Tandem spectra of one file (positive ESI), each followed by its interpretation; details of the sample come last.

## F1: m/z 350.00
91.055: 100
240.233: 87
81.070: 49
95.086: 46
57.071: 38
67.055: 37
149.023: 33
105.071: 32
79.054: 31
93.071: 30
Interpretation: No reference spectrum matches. No confident formula. Low-mass fragments fit 81.070 C6H9+, 79.054 C6H7+. Elutes at 10.4 min.

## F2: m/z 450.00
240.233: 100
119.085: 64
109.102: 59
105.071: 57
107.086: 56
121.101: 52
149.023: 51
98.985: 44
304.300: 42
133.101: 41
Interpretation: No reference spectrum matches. No confident formula. Low-mass fragments fit 119.085 C9H11+. Elutes at 10.4 min.

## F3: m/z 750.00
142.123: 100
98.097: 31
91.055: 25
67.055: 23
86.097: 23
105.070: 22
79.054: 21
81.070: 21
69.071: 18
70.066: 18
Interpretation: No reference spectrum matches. No confident formula. Low-mass fragments fit 142.123 C8H16NO+, 98.097 C6H12N+, 91.055 C7H7+, 81.070 C6H9+, 79.054 C6H7+, 70.066 C4H8N+. Commonly read as 91.055 (benzyl or tropylium), 70.066 (proline immonium), though other structures fit. Elutes at 10.4 min.

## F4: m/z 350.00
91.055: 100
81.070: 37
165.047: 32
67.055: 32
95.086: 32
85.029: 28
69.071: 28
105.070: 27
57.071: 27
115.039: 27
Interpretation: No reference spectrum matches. No confident formula. Low-mass fragments fit 115.039 C5H7O3+, 85.029 C4H5O2+, 81.070 C6H9+. Elutes at 10.4 min.

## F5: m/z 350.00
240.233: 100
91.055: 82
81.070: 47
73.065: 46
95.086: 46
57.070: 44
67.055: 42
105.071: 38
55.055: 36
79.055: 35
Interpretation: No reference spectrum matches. No confident formula. Low-mass fragments fit 95.086 C7H11+, 79.055 C6H7+. Elutes at 10.5 min.

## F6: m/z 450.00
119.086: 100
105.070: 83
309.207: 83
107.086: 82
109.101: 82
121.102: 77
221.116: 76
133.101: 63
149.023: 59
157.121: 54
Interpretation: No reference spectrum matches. No confident formula. Low-mass fragments fit 119.086 C9H11+, 109.101 C8H13+, 107.086 C8H11+, 105.070 C8H9+. Elutes at 10.4 min.

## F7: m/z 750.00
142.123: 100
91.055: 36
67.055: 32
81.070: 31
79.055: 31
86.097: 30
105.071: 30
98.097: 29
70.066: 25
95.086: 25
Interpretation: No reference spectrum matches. No confident formula. Low-mass fragments fit 142.123 C8H16NO+, 98.097 C6H12N+, 91.055 C7H7+, 81.070 C6H9+. Commonly read as 91.055 (benzyl or tropylium), though other structures fit. Elutes at 10.5 min.

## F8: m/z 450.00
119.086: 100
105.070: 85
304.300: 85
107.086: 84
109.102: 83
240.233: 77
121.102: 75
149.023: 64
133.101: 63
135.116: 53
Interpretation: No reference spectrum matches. No confident formula. Low-mass fragments fit 119.086 C9H11+, 105.070 C8H9+. Elutes at 10.4 min.

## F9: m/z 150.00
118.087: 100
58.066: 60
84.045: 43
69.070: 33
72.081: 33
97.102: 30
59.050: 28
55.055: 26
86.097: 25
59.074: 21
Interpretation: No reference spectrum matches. No confident formula. Elutes at 10.4 min.

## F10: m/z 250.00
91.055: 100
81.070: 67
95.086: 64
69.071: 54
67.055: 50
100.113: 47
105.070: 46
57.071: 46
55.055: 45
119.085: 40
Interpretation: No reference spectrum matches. No confident formula. Elutes at 10.4 min.

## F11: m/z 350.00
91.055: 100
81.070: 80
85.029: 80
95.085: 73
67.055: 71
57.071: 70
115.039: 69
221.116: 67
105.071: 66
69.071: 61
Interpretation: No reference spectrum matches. No confident formula. Low-mass fragments fit 115.039 C5H7O3+, 95.085 C7H11+, 85.029 C4H5O2+, 81.070 C6H9+. Elutes at 10.4 min.

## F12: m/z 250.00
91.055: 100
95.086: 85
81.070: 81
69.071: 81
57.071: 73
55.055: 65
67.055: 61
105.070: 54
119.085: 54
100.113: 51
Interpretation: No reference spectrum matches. No confident formula. Elutes at 10.4 min.

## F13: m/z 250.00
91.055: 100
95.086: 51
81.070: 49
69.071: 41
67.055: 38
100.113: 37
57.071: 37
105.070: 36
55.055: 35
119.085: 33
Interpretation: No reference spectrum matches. No confident formula. Elutes at 10.4 min.

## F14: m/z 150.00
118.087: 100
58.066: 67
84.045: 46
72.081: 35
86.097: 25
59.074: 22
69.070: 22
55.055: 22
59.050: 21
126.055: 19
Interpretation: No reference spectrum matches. No confident formula. Elutes at 10.4 min.

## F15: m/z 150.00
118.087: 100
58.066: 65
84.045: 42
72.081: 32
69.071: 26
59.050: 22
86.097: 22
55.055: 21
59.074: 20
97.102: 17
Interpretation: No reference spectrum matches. No confident formula. Elutes at 10.4 min.

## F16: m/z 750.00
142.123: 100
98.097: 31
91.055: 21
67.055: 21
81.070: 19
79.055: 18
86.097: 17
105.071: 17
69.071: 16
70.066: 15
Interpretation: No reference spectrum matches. No confident formula. Low-mass fragments fit 142.123 C8H16NO+, 98.097 C6H12N+, 91.055 C7H7+, 81.070 C6H9+, 70.066 C4H8N+. Commonly read as 91.055 (benzyl or tropylium), though other structures fit. Elutes at 10.4 min.

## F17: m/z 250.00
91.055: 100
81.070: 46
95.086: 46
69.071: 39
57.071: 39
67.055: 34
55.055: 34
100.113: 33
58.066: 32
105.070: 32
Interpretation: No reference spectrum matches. No confident formula. Elutes at 10.4 min.

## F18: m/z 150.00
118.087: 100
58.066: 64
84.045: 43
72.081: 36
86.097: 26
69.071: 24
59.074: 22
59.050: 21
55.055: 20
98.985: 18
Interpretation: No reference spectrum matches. No confident formula. Elutes at 10.5 min.

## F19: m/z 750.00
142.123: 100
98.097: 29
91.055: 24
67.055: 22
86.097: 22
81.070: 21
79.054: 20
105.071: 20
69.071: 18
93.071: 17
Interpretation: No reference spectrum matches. No confident formula. Low-mass fragments fit 142.123 C8H16NO+, 98.097 C6H12N+, 91.055 C7H7+, 81.070 C6H9+, 79.054 C6H7+. Commonly read as 91.055 (benzyl or tropylium), though other structures fit. Elutes at 10.4 min.

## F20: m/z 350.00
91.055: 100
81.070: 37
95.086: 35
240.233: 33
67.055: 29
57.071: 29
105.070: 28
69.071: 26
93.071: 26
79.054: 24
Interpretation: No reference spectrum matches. No confident formula. Low-mass fragments fit 81.070 C6H9+, 79.054 C6H7+. Elutes at 10.4 min.

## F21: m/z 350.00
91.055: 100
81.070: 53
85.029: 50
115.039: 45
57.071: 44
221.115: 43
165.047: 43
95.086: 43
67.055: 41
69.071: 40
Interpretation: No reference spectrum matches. No confident formula. Low-mass fragments fit 115.039 C5H7O3+, 85.029 C4H5O2+, 81.070 C6H9+. Elutes at 10.4 min.

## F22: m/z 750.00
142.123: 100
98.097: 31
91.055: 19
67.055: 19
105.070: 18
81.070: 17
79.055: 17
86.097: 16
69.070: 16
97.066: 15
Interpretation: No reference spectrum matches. No confident formula. Low-mass fragments fit 142.123 C8H16NO+, 105.070 C8H9+, 98.097 C6H12N+, 91.055 C7H7+, 86.097 C5H12N+, 81.070 C6H9+. Commonly read as 91.055 (benzyl or tropylium), though other structures fit. Elutes at 10.4 min.

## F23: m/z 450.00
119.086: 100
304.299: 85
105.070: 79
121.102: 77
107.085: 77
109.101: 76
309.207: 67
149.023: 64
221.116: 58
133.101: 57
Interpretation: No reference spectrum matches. No confident formula. Low-mass fragments fit 119.086 C9H11+, 109.101 C8H13+, 107.085 C8H11+, 105.070 C8H9+. Elutes at 10.4 min.

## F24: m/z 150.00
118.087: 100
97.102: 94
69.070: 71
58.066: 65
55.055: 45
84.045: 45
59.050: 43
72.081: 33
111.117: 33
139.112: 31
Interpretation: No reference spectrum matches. No confident formula. Elutes at 10.4 min.

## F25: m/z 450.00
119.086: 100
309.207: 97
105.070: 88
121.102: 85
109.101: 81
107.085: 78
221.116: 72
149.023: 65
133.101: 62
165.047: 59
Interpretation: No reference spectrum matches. No confident formula. Low-mass fragments fit 119.086 C9H11+, 109.101 C8H13+, 107.085 C8H11+, 105.070 C8H9+. Elutes at 10.4 min.

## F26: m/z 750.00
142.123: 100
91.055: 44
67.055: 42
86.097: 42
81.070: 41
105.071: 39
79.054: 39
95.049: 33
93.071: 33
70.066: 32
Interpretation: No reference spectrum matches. No confident formula. Low-mass fragments fit 142.123 C8H16NO+, 95.049 C6H7O+, 91.055 C7H7+, 81.070 C6H9+, 79.054 C6H7+. Commonly read as 91.055 (benzyl or tropylium), though other structures fit. Elutes at 10.4 min.

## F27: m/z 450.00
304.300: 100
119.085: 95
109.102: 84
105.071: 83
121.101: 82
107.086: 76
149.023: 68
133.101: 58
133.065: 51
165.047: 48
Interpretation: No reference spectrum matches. No confident formula. Low-mass fragments fit 133.065 C9H9O+, 119.085 C9H11+, 109.102 C8H13+, 107.086 C8H11+. Elutes at 10.4 min.

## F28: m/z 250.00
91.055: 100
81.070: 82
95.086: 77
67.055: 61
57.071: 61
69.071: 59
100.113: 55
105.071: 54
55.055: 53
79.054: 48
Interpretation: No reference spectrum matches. No confident formula. Elutes at 10.4 min.

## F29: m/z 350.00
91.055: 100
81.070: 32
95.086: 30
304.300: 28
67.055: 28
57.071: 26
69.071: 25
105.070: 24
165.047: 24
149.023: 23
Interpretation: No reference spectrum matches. No confident formula. Low-mass fragments fit 81.070 C6H9+. Elutes at 10.4 min.

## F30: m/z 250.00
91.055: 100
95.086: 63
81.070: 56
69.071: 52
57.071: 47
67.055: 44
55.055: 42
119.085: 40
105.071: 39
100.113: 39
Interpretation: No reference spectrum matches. No confident formula. Elutes at 10.4 min.

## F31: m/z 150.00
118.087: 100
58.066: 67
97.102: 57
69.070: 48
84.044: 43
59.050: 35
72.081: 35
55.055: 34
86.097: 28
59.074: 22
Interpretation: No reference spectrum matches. No confident formula. Elutes at 10.4 min.

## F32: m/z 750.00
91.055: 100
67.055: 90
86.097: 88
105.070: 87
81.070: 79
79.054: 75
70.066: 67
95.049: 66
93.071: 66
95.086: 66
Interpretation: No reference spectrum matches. No confident formula. Low-mass fragments fit 95.049 C6H7O+, 91.055 C7H7+, 81.070 C6H9+, 79.054 C6H7+, 70.066 C4H8N+. Commonly read as 91.055 (benzyl or tropylium), 70.066 (proline immonium), though other structures fit. Elutes at 10.4 min.

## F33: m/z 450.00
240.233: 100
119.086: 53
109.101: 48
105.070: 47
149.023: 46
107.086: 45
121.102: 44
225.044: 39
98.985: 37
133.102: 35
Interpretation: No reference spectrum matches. No confident formula. Low-mass fragments fit 119.086 C9H11+, 109.101 C8H13+, 107.086 C8H11+, 105.070 C8H9+. Elutes at 10.5 min.

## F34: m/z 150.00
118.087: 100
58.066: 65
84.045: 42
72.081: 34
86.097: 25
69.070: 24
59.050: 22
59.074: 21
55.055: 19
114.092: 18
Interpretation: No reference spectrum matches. No confident formula. Elutes at 10.4 min.

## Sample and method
Study organism: Water
Study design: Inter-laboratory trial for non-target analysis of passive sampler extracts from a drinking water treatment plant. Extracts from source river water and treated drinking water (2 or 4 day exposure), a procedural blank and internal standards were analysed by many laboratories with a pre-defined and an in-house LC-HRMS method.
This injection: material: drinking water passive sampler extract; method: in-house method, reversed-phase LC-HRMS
Keywords: Network
